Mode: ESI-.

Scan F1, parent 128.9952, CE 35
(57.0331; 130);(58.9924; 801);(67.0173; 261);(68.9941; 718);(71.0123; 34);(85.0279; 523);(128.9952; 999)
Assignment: Tentative composition CH6O5P-. May be an in-source fragment. Much of the strong signal is not assigned to this ion. The spectrum may be mixed. tR 399 s.

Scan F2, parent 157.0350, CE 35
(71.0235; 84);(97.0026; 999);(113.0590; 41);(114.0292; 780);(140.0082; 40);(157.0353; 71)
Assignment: Tentative composition C4H5N4O3-. The call may need more than this one scan. Much of the strong signal is not assigned to this ion. tR 402 s.

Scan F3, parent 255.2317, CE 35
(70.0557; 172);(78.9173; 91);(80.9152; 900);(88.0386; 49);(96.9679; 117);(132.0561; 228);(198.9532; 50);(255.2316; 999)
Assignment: Ion C16H31O2-, likely [M-H]- of C16H32O2; structure open. Much of the strong signal is not assigned to this ion. The spectrum may be mixed. tR 411 s.

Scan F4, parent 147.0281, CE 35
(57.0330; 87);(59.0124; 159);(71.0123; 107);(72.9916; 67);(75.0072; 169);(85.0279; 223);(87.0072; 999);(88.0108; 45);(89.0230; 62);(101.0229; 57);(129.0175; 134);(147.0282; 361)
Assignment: Composition C5H7O5-; not identified further. Much of the strong signal is not assigned to this ion. tR 411 s.

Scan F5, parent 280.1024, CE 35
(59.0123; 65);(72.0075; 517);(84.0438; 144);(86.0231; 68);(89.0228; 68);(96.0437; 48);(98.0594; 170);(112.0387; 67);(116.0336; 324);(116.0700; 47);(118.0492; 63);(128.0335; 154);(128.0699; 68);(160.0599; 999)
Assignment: Ion C10H18NO8-, likely [M-H]- of C10H19NO8; structure open. tR 414 s.

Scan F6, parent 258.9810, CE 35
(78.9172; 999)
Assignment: Reads as inorganic or metal-containing ion. A better scan would help confirm this. tR 414 s.

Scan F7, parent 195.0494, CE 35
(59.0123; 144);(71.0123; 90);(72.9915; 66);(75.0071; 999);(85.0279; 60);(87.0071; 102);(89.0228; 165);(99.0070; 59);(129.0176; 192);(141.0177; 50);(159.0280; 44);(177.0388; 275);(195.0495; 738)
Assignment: Composition C6H11O7-; not identified further. A better scan would help confirm this. Much of the strong signal is not assigned to this ion. tR 417 s.

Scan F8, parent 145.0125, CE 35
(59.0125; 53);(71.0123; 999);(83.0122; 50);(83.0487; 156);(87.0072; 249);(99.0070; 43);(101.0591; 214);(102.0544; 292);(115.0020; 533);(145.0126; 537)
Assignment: Mass differences fit CH2O to 115.0020, C2H2O3 to 71.0123. No formula scored well. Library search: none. tR 417 s.

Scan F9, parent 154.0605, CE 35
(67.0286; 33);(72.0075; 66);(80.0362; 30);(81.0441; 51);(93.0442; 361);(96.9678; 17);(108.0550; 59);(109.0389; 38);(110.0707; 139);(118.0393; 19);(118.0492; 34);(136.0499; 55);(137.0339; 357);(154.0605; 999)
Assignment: Composition C6H8N3O2-; not identified further. A better scan would help confirm this. tR 420 s.

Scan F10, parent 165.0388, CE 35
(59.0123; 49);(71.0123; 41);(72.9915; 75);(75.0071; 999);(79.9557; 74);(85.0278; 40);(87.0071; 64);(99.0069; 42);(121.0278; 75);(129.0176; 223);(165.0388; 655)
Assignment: Composition C5H9O6-; not identified further. A better scan would help confirm this. Much of the strong signal is not assigned to this ion. tR 423 s.

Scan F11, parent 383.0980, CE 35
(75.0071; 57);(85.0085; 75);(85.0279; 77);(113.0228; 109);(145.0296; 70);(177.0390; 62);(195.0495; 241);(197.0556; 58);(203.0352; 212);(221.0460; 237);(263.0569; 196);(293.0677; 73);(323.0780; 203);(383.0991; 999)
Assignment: Mass differences fit C2H4O2 to 323.0780, C6H10O5 to 221.0460, C6H12O6 to 203.0352. Candidate ion formulas, none certain: C18H15N4O6- 0.30. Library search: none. tR 426 s.

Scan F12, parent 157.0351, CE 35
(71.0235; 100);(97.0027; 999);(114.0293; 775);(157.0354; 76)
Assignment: Tentative composition C4H5N4O3-. The call may need more than this one scan. Much of the strong signal is not assigned to this ion. tR 426 s.

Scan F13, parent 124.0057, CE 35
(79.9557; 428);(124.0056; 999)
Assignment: Reads as inorganic or metal-containing ion. tR 429 s.

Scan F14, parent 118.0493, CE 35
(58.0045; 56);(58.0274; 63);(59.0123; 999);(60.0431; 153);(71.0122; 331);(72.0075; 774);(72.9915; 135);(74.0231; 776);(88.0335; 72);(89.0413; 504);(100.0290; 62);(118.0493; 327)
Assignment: Mass differences fit C2H7N to 72.9915, C2H6O to 72.0075. No formula scored well. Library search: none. tR 432 s.

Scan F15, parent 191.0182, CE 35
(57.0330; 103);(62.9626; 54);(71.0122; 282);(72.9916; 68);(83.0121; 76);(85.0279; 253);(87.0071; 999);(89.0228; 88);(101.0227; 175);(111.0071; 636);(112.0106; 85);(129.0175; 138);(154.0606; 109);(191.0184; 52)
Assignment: Composition C6H7O7-; not identified further. Much of the strong signal is not assigned to this ion. tR 432 s.

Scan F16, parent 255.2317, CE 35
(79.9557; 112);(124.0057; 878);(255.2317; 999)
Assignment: Ion C16H31O2-, likely [M-H]- of C16H32O2; structure open. tR 435 s.

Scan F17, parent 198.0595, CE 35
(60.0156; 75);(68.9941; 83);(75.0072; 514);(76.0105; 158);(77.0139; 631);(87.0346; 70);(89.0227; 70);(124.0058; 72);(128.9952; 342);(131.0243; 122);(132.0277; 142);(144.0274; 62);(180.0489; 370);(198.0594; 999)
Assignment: Mass differences fit H2O to 180.0489. No formula scored well. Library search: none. tR 435 s.

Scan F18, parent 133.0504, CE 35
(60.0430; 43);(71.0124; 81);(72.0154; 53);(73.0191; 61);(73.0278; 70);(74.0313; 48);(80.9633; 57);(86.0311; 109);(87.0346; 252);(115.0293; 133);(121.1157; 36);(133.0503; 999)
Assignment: Composition C5H9O4-; not identified further. A better scan would help confirm this. tR 438 s.

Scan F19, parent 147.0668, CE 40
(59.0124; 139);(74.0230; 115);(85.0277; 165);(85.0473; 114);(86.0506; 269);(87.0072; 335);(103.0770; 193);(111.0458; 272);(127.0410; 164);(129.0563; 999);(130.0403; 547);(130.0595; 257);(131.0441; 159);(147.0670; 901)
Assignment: Mass differences fit NH3 to 130.0403, H2O to 129.0563, 2 H2O to 111.0458, CO2 to 103.0770. Small ions: 130.0403 C7H4N3-, 129.0563 C6H9O3-, 103.0770 C5H11O2-. No formula scored well. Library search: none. tR 439 s.

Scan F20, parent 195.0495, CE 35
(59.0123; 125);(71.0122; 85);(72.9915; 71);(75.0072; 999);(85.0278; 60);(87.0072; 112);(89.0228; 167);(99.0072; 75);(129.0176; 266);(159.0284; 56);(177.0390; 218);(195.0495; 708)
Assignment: Composition C6H11O7-; not identified further. A better scan would help confirm this. Much of the strong signal is not assigned to this ion. tR 441 s.

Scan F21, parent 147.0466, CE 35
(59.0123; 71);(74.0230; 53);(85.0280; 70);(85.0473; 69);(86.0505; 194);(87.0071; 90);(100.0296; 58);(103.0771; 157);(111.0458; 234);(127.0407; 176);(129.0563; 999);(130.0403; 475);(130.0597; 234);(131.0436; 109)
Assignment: Small ions: 127.0407 C6H7O3-. No formula scored well. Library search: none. The spectrum may be mixed. tR 442 s.

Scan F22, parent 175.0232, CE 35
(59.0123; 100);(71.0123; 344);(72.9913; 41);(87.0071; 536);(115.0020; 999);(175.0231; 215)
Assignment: Tentative composition C6H7O6-. The call may need more than this one scan. Much of the strong signal is not assigned to this ion. tR 447 s.

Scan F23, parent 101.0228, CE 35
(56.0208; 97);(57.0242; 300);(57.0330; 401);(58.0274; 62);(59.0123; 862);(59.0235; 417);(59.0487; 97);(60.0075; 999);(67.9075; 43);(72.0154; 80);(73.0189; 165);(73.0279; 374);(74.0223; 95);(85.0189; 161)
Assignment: Mass differences fit CO to 73.0279, C2H2O to 59.0123, CO2 to 57.0330. No formula scored well. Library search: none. tR 448 s.

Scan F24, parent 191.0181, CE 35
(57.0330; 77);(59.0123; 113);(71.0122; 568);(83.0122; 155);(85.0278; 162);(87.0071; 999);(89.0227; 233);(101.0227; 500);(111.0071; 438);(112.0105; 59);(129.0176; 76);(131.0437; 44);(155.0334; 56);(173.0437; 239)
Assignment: Composition C6H7O7-; not identified further. Much of the strong signal is not assigned to this ion. tR 457 s.

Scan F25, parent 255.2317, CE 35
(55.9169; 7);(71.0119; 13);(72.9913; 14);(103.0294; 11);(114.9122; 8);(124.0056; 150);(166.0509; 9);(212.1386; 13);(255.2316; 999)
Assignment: Ion C16H31O2-, likely [M-H]- of C16H32O2; structure open. tR 459 s.

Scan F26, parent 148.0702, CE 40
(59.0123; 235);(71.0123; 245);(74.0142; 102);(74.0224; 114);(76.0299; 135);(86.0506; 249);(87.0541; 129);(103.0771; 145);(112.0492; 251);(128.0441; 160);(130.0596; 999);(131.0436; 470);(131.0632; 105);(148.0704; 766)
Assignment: Mass differences fit NH3 to 131.0436, H2O to 130.0596, 2 H2O to 112.0492. No formula scored well. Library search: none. tR 459 s.

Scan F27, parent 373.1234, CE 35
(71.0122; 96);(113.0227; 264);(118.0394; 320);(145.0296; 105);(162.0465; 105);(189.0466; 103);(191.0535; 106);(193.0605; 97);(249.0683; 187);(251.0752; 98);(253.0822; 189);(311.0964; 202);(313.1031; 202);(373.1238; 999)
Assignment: Mass differences fit C2H4O2 to 313.1031, C6H12O6 to 193.0605. No formula scored well. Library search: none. tR 460 s.

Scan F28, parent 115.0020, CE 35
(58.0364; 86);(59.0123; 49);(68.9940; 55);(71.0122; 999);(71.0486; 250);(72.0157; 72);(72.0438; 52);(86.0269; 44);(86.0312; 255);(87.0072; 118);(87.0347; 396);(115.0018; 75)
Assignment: Mass differences fit CO2 to 71.0122. No formula scored well. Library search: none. The spectrum may be mixed. tR 463 s.

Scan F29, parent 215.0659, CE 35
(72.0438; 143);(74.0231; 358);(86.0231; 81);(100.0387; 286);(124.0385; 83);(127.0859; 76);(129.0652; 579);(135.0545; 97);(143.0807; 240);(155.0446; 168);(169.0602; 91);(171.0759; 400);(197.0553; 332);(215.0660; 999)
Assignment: Mass differences fit H2O to 197.0553, CO2 to 171.0759, C2H4O2 to 155.0446, C3H2O3 to 129.0652. No formula scored well. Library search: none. tR 463 s.

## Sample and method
Source: Mus musculus
Mass spectrometer: Thermo Q Exactive Orbitrap
Study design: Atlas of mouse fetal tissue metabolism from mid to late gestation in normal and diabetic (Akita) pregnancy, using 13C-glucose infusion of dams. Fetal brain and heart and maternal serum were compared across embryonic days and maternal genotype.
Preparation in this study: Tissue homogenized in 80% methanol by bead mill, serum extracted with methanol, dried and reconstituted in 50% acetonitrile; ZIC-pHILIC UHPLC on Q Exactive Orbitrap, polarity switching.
Treatment: 13C-glucose infusion of dam for 3 hours
Material: maternal serum
Time: embryonic day 15
Health: normal pregnancy (euglycemic)
Genotype: wild type dam
Data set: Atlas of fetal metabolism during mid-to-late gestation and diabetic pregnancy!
